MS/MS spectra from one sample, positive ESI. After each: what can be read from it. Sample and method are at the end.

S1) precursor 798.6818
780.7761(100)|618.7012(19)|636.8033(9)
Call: Ion formula C47H92NO8+; adduct and structure open. A better scan would help confirm this. Much of the strong signal is not assigned to this ion. tR 24.0 min.

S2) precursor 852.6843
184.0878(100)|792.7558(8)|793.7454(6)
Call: A weak lead: PC O-42:4, C50H94NO7P, [M+H]+. A better scan would help confirm this. tR 23.9 min.

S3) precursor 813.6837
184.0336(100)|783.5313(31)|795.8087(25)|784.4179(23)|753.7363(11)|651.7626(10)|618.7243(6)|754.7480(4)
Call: Tentative composition C47H94N2O6P+. A better scan would help confirm this. Much of the strong signal is not assigned to this ion. tR 23.8 min.

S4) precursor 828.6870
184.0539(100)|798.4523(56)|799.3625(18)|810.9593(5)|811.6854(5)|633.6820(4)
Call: Tentative composition C48H95NO7P+. A better scan would help confirm this. tR 24.2 min.

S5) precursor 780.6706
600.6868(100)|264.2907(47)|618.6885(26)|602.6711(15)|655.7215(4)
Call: Ion formula C47H90NO7+; adduct and structure open. A better scan would help confirm this. Much of the strong signal is not assigned to this ion. tR 24.0 min.

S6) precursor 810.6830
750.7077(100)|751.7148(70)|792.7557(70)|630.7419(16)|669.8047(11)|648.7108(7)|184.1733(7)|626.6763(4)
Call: Tentative composition C48H92NO8+. A better scan would help confirm this. Much of the strong signal is not assigned to this ion. tR 23.6 min.

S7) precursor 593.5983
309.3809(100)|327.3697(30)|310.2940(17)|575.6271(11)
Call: Ion formula C38H77N2O2+; adduct and structure open. A better scan would help confirm this. Much of the strong signal is not assigned to this ion. tR 23.9 min.

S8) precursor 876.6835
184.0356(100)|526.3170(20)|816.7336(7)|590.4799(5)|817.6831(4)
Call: Tentative composition C52H95NO7P+. A better scan would help confirm this. tR 23.7 min.

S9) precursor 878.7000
184.0365(100) C4H11NO5P+|818.7432(11)|819.6774(5)|592.5778(5)
Call: Probably PC O-44:5, C52H96NO7P, as [M+H]+. A better scan would help confirm this. tR 24.0 min.

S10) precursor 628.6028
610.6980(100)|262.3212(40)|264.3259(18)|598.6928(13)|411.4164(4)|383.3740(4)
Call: Ion formula C42H78NO2+; adduct and structure open. A better scan would help confirm this. Much of the strong signal is not assigned to this ion. tR 23.6 min.

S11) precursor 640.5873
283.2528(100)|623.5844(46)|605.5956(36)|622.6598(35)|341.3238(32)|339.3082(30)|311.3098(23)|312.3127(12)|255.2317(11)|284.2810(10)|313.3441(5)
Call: Tentative composition C39H78NO5+. A better scan would help confirm this. tR 24.3 min.

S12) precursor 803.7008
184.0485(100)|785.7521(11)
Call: Tentative composition C46H96N2O6P+. A better scan would help confirm this. tR 24.1 min.

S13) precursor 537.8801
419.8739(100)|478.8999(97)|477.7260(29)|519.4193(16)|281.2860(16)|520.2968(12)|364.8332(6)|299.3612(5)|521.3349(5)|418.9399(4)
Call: Likely inorganic or metal-containing ion. tR 23.9 min.

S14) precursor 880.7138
184.0309(100)|821.6541(19)|820.5696(18)|862.7356(8)|697.6422(6)|696.5353(4) C40H75NO6P+|579.5469(4)
Call: Probably PC O-44:4, C52H98NO7P, as [M+H]+. A better scan would help confirm this. tR 24.3 min.

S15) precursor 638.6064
311.2952(100) C20H39O2+|283.2640(99) C18H35O2+|638.6106(29) precursor|312.2985(8)|284.2674(7)
Call: Tentative composition C40H80NO4+. tR 23.7 min.

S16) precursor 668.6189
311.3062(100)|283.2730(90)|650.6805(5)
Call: Tentative composition C41H82NO5+. A better scan would help confirm this. Much of the strong signal is not assigned to this ion. tR 23.8 min.

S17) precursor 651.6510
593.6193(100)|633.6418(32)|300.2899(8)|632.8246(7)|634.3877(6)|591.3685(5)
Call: Likely inorganic or metal-containing ion. A better scan would help confirm this. tR 23.9 min.

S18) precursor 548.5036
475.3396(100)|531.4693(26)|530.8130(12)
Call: Ion formula C35H66NO3+; adduct and structure open. A better scan would help confirm this. Much of the strong signal is not assigned to this ion. tR 23.5 min.

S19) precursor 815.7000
184.0163(100) C7H7NO3P+|797.7574(23)|815.7079(14) precursor|691.6525(11)
Call: Probably PE-Cer 45:1;O2, C47H95N2O6P, as [M+H]+. tR 24.0 min.

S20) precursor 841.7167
184.0168(100) C7H7NO3P+|823.8083(30)|781.7886(12)|782.7292(11)|717.7097(4)
Call: Probably SM 44:2;O2, C49H97N2O6P, as [M+H]+. A better scan would help confirm this. tR 24.1 min.

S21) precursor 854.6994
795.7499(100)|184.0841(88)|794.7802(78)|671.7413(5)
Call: Tentative composition C50H97NO7P+. A better scan would help confirm this. Much of the strong signal is not assigned to this ion. tR 24.1 min.

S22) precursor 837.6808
654.6175(100)|778.6094(44) C44H86NNaO6P+ loss of C3H9N|655.6212(13)|146.9821(11) C2H5NaO4P+|779.6149(6)
Call: Probably SM 42:1;O2, C47H95N2O6P, as [M+Na]+. tR 24.2 min.

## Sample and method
MS platform: LTQ Velos ETD
Study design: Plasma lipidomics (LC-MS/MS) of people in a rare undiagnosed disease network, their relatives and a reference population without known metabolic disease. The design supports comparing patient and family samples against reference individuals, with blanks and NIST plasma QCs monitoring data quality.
Run type: pooled QC
Method: LC-MS/MS lipidomics positive mode
Project: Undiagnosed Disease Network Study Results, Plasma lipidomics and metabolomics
